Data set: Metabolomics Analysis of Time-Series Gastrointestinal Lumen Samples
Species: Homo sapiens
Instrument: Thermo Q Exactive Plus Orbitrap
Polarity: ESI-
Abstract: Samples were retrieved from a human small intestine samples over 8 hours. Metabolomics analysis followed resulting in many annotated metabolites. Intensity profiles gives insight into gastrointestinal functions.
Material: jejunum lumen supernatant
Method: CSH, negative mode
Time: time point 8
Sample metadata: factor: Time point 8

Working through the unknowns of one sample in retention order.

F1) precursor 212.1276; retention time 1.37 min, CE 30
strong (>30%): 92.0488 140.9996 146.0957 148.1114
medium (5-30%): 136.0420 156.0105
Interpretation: Precursor loses CH2O2 + H2O to 148.1114. Ranked ion formulas (unconfirmed): C11H18NO3- 0.63. The first would be C11H19NO3 as [M-H]-. If C11H18NO3-: fragment formulas: 148.1114 C10H14N-, 146.0957 C10H12N-, 92.0488 C6H6N-. The spectrum may be mixed.

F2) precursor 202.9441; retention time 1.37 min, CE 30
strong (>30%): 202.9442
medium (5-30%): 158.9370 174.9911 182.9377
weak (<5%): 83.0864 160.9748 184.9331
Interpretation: Reads as inorganic or metal-containing ion.

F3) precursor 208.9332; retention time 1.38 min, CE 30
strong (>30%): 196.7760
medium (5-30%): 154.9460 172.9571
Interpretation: Ion formula probably C7H4Cl3O-. A better scan would help confirm this. Some main peaks are unassigned, so the spectrum may be mixed.

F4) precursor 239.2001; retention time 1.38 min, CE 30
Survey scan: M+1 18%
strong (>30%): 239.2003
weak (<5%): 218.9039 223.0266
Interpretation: Ion formula probably C15H27O2-. A better scan would help confirm this.

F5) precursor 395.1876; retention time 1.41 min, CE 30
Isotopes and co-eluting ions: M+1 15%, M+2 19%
strong (>30%): 299.2004 [C20H27O2- (CH4O3S lost)]
weak (<5%): 90.0278 207.0791
Interpretation: Ion formula probably C21H31O5S-.

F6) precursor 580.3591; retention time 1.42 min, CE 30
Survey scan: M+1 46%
strong (>30%): 281.2471 [C18H33O2-]
medium (5-30%): 506.3232 [C25H49NO7P- (C3H6O2 lost)]
Interpretation: Tentatively the lipid LPC 18:1 (C26H52NO7P, [M+CH3COO]-).

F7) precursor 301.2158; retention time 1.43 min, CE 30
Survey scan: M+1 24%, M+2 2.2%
strong (>30%): 257.2259 [C19H29- (CO2 lost)] 301.2155 [precursor]
medium (5-30%): 199.1821 203.1793 [C15H23- (C5H6O2 lost)]
weak (<5%): 149.1307
Interpretation: Probably FA 20:5, C20H30O2, as [M-H]-.

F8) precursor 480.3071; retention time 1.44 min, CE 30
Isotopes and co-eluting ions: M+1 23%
strong (>30%): 255.2315 [C16H31O2-]
medium (5-30%): 224.0678 [C7H15NO5P-] 480.3072 [precursor]
weak (<5%): 78.9574 [O3P-]
Interpretation: C23H47NO7P-; most likely C23H48NO7P as [M-H]-. No structure assigned.
Ranked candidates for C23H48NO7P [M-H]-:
CCCCCCCCCCCCCCCC(=O)OCC(O)COP(=O)(O)OCCN(C)C, p=30%
none of these, p=70%

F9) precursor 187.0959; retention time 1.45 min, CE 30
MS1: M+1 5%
strong (>30%): 125.0954 [C8H13O- (CH2O3 lost)] 187.0960 [precursor]
medium (5-30%): 97.0642 [C6H9O- (C3H6O3 lost)]
Interpretation: Tentatively Azelaic acid, O=C(O)CCCCCCCC(=O)O (C9H16O4, [M-H]-).
Ranked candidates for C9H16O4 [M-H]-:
Azelaic acid, O=C(O)CCCCCCCC(=O)O, p=57%
none of these, p=43%

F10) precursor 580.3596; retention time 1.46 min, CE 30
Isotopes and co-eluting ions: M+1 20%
strong (>30%): 281.2472 [C18H33O2-]
medium (5-30%): 506.3231 [C25H49NO7P- (C3H6O2 lost)]
Interpretation: Tentatively the lipid LPC 18:1 (C26H52NO7P, [M+CH3COO]-).

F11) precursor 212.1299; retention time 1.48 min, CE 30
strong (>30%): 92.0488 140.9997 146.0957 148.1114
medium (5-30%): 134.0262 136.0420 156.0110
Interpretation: Ranked ion formulas (unconfirmed): C11H18NO3- 0.45. The spectrum may be mixed.

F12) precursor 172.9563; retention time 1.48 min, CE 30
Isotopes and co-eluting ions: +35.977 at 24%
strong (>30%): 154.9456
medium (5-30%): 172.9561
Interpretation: Ion formula probably C7H3Cl2O-. Possibly formed in the source.

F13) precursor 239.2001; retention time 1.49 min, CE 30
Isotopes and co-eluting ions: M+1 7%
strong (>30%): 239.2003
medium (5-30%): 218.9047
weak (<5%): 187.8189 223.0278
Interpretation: Ion formula probably C15H27O2-. A better scan would help confirm this.

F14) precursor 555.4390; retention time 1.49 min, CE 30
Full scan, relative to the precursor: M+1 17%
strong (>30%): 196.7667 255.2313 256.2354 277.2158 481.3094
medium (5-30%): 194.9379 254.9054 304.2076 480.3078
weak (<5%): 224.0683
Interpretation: Composition C36H59O4-; not identified further. Another ion of the same compound would help confirm this. Some main peaks are unassigned, so the spectrum may be mixed.

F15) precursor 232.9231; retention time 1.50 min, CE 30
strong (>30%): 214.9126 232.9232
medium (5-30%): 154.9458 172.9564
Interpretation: Reads as inorganic or metal-containing ion.
